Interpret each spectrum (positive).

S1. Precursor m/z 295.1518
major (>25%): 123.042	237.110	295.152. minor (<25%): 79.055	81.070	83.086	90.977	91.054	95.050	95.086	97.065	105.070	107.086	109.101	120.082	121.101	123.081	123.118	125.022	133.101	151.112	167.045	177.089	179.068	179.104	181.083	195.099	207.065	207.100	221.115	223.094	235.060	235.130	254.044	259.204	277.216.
Likely formula C14H24O5 ([M+Na]+, ion C14H24NaO5+). Confidence 0.72. It comes off at 12.4 min.
Peak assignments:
- 79.055 C6H7+
- 81.070 C6H9+
- 83.086 C6H11+
- 91.054 C7H7+
- 95.050 C6H7O+
- 95.086 C7H11+
- 97.065 C6H9O+
- 105.070 C8H9+
- 107.086 C8H11+
- 109.101 C8H13+
- 121.101 C9H13+
- 123.042 C5H8NaO2+
- 123.081 C8H11O+
- 123.118 C9H15+
- 125.022 C4H6NaO3+
- 133.101 C10H13+
- 151.112 C10H15O+
- 177.089 C9H14NaO2+
- 179.068 C8H12NaO3+
- 179.104 C9H16NaO2+
- 181.083 C8H14NaO3+
- 195.099 C9H16NaO3+
- 207.100 C10H16NaO3+ (C4H8O2 lost)
- 221.115 C11H18NaO3+ (C3H6O2 lost)
- 223.094 C10H16NaO4+ (C4H8O lost)
- 235.130 C12H20NaO3+ (C2H4O2 lost)
- 237.110 C11H18NaO4+ (C3H6O lost)
- 295.152 precursor

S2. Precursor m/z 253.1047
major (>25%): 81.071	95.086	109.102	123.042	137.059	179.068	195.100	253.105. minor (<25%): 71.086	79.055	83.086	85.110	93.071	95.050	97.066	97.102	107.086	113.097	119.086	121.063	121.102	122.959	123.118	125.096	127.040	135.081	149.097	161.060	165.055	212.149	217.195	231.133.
Ion formula probably C11H18NaO5+. Confidence 0.63. It comes off at 12.4 min.
Peak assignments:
- 71.086 C5H11+
- 79.055 C6H7+
- 81.071 C6H9+
- 83.086 C6H11+
- 93.071 C7H9+
- 95.050 C6H7O+
- 95.086 C7H11+
- 107.086 C8H11+
- 109.102 C8H13+
- 113.097 C7H13O+
- 119.086 C9H11+
- 121.063 C6H10NaO+
- 121.102 C9H13+
- 123.042 C5H8NaO2+
- 125.096 C8H13O+
- 127.040 C6H7O3+
- 135.081 C9H11O+
- 137.059 C6H10NaO2+
- 149.097 C10H13O+
- 161.060 C10H9O2+ (CH9NaO3 lost)
- 165.055 C9H9O3+ (C2H9NaO2 lost)
- 179.068 C8H12NaO3+ (C3H6O2 lost)
- 195.100 C9H16NaO3+ (C2H2O2 lost)
- 253.105 precursor

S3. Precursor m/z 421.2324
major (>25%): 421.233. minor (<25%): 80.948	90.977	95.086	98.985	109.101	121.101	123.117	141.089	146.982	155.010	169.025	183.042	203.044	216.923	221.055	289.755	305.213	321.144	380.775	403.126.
[M+Na]+ of C18H39O7P, probably Tri(butoxyethyl)phosphate, CCCCOCCOP(=O)(OCCOCCCC)OCCOCCCC. Likely class: Organic phosphoric acids and derivatives. Confidence 0.84. It comes off at 12.3 min.
Ranked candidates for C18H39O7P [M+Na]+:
- Tri(butoxyethyl)phosphate, CCCCOCCOP(=O)(OCCOCCCC)OCCOCCCC, p=0.84
- tris[2-(2-methylpropoxy)ethyl] phosphate, CC(C)COCCOP(=O)(OCCOCC(C)C)OCCOCC(C)C, p=0.03
- other, p=0.13
Peak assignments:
- 95.086 C7H11+
- 146.982 C2H5NaO4P+
- 203.044 C6H13NaO4P+
- 221.055 C6H15NaO5P+
- 321.144 C12H27NaO6P+
- 421.233 precursor

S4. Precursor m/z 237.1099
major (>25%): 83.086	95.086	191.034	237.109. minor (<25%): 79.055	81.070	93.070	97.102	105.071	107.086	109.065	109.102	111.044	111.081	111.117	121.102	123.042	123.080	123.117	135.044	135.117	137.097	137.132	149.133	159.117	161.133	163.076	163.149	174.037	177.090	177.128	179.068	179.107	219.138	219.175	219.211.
Ion formula probably C11H18NaO4+. The call may need more than this one scan. Confidence 0.66. It comes off at 12.2 min.
Peak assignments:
- 79.055 C6H7+
- 81.070 C6H9+
- 83.086 C6H11+
- 93.070 C7H9+
- 95.086 C7H11+
- 97.102 C7H13+
- 105.071 C8H9+
- 107.086 C8H11+
- 109.065 C7H9O+
- 109.102 C8H13+
- 111.044 C6H7O2+
- 111.081 C7H11O+
- 111.117 C8H15+
- 121.102 C9H13+
- 123.042 C5H8NaO2+
- 123.080 C8H11O+
- 123.117 C9H15+
- 135.044 C8H7O2+
- 135.117 C10H15+
- 137.097 C9H13O+
- 163.076 C10H11O2+ (CH7NaO2 lost)
- 177.090 C9H14NaO2+ (C2H4O2 lost)
- 179.068 C8H12NaO3+ (C3H6O lost)
- 179.107 C11H15O2+ (H3NaO2 lost)
- 237.109 precursor

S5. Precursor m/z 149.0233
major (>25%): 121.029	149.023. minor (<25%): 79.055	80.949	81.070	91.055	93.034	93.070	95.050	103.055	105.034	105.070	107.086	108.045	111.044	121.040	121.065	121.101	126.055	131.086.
Composition C8H5O3+; not identified further. May be an in-source fragment. It comes off at 12.5 min.

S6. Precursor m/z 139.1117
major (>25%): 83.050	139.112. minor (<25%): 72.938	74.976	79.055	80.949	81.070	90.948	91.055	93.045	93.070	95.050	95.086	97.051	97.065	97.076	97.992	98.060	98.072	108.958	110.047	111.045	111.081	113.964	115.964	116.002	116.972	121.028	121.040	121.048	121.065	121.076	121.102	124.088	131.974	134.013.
Likely formula C9H14O ([M+H]+, ion C9H15O+). It comes off at 12.1 min.

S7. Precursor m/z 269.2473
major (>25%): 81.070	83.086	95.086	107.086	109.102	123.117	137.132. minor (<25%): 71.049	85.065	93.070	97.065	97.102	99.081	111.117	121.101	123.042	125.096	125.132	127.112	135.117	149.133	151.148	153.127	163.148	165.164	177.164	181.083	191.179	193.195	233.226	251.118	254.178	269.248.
Likely formula C17H32O2 ([M+H]+, ion C17H33O2+). Confidence 0.83. It comes off at 12.5 min.
Peak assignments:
- 81.070 C6H9+
- 83.086 C6H11+
- 85.065 C5H9O+
- 93.070 C7H9+
- 95.086 C7H11+
- 97.102 C7H13+
- 99.081 C6H11O+
- 107.086 C8H11+
- 109.102 C8H13+
- 111.117 C8H15+
- 121.101 C9H13+
- 123.117 C9H15+
- 125.132 C9H17+
- 127.112 C8H15O+
- 135.117 C10H15+
- 137.132 C10H17+
- 151.148 C11H19+
- 193.195 C14H25+ (C3H8O2 lost)
- 233.226 C17H29+ (2 H2O lost)
- 269.248 precursor

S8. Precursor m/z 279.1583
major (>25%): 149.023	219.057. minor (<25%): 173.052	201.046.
Likely formula C16H22O4 ([M+H]+, ion C16H23O4+). It comes off at 12.6 min.

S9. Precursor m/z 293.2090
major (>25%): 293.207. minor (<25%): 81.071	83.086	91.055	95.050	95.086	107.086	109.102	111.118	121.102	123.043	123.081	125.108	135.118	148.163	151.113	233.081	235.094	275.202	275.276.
Small ions: 109.102 C8H13+. No confident formula. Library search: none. It comes off at 12.3 min.

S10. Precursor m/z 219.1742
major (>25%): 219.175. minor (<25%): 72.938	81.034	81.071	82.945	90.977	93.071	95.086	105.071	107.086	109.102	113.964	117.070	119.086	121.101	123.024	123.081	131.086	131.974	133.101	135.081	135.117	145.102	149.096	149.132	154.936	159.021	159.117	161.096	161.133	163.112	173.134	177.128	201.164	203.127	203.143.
Composition C15H23O+; not identified further. Confidence 1.00. It comes off at 12.5 min.
Ranked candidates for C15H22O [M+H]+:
- Nootkatone, C=C(C)C1CCC2=CC(=O)CC(C)C2(C)C1, p=0.11
- other, p=0.89
Peak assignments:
- 81.034 C5H5O+
- 81.071 C6H9+
- 93.071 C7H9+
- 95.086 C7H11+
- 105.071 C8H9+
- 107.086 C8H11+
- 109.102 C8H13+
- 117.070 C9H9+
- 119.086 C9H11+
- 121.101 C9H13+ (C6H10O lost)
- 123.081 C8H11O+ (C7H12 lost)
- 131.086 C10H11+ (C5H12O lost)
- 133.101 C10H13+ (C5H10O lost)
- 135.081 C9H11O+ (C6H12 lost)
- 135.117 C10H15+ (C5H8O lost)
- 145.102 C11H13+ (C4H10O lost)
- 149.096 C10H13O+ (C5H10 lost)
- 149.132 C11H17+ (C4H6O lost)
- 159.117 C12H15+ (C3H8O lost)
- 161.096 C11H13O+ (C4H10 lost)
- 161.133 C12H17+ (C3H6O lost)
- 163.112 C11H15O+ (C4H8 lost)
- 173.134 C13H17+ (C2H6O lost)
- 177.128 C12H17O+ (C3H6 lost)
- 201.164 C15H21+ (H2O lost)
- 203.143 C14H19O+ (CH4 lost)
- 219.175 precursor

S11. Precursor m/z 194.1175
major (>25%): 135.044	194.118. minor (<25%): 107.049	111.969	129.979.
[M]+ of C11H16NO2; a weak lead is (4-carboxyphenyl)methyl-trimethylazanium, C[N+](C)(C)Cc1ccc(C(=O)O)cc1 or something close to it. Confidence 0.52. It comes off at 12.3 min.
Ranked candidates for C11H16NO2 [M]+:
- (4-carboxyphenyl)methyl-trimethylazanium, C[N+](C)(C)Cc1ccc(C(=O)O)cc1, p=0.48
- (3-carboxyphenyl)methyl-trimethylazanium, C[N+](C)(C)Cc1cccc(C(=O)O)c1, p=0.06
- other, p=0.46
Peak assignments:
- 107.049 C7H7O+ (C4H9NO lost)
- 135.044 C8H7O2+ (C3H9N lost)
- 194.118 precursor

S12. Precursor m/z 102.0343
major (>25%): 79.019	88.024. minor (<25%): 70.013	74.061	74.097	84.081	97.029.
No confident formula. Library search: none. It comes off at 12.4 min.

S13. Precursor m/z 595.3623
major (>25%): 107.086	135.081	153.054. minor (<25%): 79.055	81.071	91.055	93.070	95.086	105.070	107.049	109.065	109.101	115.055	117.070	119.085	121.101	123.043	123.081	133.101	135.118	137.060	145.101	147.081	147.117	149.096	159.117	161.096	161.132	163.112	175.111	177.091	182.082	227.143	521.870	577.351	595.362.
Ion formula probably C36H51O7+. This ion alone may not settle the call. Confidence 0.74. It comes off at 12.2 min.
Peak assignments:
- 79.055 C6H7+
- 81.071 C6H9+
- 91.055 C7H7+
- 93.070 C7H9+
- 95.086 C7H11+
- 105.070 C8H9+
- 107.049 C7H7O+
- 107.086 C8H11+
- 109.065 C7H9O+
- 109.101 C8H13+
- 115.055 C9H7+
- 117.070 C9H9+
- 119.085 C9H11+
- 121.101 C9H13+
- 123.081 C8H11O+
- 133.101 C10H13+
- 135.081 C9H11O+
- 135.118 C10H15+
- 137.060 C8H9O2+
- 145.101 C11H13+
- 147.081 C10H11O+
- 147.117 C11H15+
- 149.096 C10H13O+
- 153.054 C8H9O3+
- 159.117 C12H15+
- 161.096 C11H13O+
- 161.132 C12H17+
- 163.112 C11H15O+
- 177.091 C11H13O2+
- 227.143 C16H19O+
- 595.362 precursor

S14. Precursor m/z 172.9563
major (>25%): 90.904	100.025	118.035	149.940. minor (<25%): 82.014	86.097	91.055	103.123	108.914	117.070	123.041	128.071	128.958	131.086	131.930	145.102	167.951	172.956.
Likely inorganic or metal-containing ion. Confidence 0.80. It comes off at 12.2 min.

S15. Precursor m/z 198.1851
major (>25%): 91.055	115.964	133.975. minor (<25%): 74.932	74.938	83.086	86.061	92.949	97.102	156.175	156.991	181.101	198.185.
Ion formula probably C12H24NO+. The call may need more than this one scan. Some main peaks are unassigned, so the spectrum may be mixed. It comes off at 12.3 min.

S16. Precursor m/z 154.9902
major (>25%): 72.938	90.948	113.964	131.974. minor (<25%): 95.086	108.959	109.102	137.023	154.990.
Likely inorganic or metal-containing ion. Confidence 0.80. It comes off at 12.2 min.

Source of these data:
Method: UHPLC Q Exactive Orbitrap
Run type: blank
Dataset: Ocean Sediments
Accession: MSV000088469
